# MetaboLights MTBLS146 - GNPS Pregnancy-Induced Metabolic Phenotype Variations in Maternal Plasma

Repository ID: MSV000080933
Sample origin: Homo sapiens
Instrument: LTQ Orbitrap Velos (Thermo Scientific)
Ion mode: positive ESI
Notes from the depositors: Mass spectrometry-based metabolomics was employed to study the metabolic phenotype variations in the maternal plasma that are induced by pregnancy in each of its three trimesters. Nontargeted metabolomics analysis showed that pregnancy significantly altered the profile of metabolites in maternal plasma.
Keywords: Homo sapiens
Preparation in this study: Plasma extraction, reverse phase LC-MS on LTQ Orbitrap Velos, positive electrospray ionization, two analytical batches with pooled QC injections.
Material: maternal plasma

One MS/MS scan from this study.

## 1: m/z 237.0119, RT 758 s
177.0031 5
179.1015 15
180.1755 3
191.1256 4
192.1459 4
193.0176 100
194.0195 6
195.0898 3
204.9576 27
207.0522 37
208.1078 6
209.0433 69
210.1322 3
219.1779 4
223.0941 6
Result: Likely inorganic or metal-containing ion. This scan alone may not settle the call.
